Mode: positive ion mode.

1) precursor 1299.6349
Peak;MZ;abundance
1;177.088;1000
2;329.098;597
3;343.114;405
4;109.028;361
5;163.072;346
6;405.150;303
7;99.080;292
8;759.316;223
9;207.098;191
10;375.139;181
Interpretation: Low-mass fragments fit 109.028 C6H5O2+, 99.080 C6H11O+. Observed at 8.9 min.

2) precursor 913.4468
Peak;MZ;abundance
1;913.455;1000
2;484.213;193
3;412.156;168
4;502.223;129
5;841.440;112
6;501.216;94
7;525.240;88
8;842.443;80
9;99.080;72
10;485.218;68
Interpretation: Low-mass fragments fit 99.080 C6H11O+. Observed at 9.1 min.

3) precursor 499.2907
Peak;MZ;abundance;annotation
1;99.080;1000;C6H11O+
2;127.039;833;C6H7O3+
3;71.085;802;C5H11+
4;109.028;158;C6H5O2+
5;169.049;68;C8H9O4+
6;225.112;57;C12H17O4+
7;100.084;41;
8;81.033;28;
9;81.070;27;
10;128.042;24;
Interpretation: Best ion formula, uncertain: C26H43O9+. Confidence 0.81. Observed at 9.3 min.
Candidates for C26H44O10 [M+H-H2O]+, with the chance of each: 0.20 CCC(C)CC(=O)OC1C(O)OC(COC(C)=O)C(OC(=O)CC(C)CC)C1OC(=O)CC(C)CC; 0.10 CCCCCC(=O)OC1C(O)OC(COC(C)=O)C(OC(=O)CCCCC)C1OC(=O)CCCCC; 0.70 not listed

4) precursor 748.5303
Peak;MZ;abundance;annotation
1;748.530;1000;C41H75NNaO9+ precursor
2;163.111;642;C11H15O+
3;415.174;485;
4;107.049;383;C7H7O+
5;471.237;328;
6;527.299;261;
7;83.049;248;C5H7O+
8;149.059;181;C9H9O2+
9;563.226;98;
10;184.073;72;C10H11NNaO+
Interpretation: Tentatively the lipid HexCer 35:3;O3 (C41H75NO9, [M+Na]+). A better scan would help confirm this. Confidence 0.60. Observed at 9.6 min.

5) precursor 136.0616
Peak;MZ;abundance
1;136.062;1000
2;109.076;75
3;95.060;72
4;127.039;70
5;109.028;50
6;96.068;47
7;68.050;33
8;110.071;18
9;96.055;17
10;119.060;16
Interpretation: Best ion formula, uncertain: C5H6N5+. Observed at 10.6 min.

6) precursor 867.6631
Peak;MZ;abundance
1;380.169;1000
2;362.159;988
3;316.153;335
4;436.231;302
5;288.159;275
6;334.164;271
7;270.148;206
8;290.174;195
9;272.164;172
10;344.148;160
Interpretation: Unassigned. Observed at 10.8 min.

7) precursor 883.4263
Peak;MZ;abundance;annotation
1;883.424;1000;C42H68NaO18+ precursor
2;71.085;607;C5H11+
3;99.080;598;C6H11O+
4;109.028;455;C6H5O2+
5;127.039;267;C6H7O3+
6;823.405;236;C40H64NaO16+ (loss of C2H4O2)
7;69.939;181;
8;95.085;154;C7H11+
9;333.204;135;C18H30NaO4+
10;81.070;132;C6H9+
Interpretation: C42H68NaO18+; most likely C42H68O18 as [M+Na]+. No structure assigned. This ion alone may not settle the call. Confidence 0.73. Observed at 11.7 min.

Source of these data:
Source: Alternaria
MS platform: Q Exactive
Extract: ethyl acetate
Time: 3 weeks
Material: fungal culture extract
Method: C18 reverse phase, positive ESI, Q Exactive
Study: Chemical and Genetic Fungal Diversity
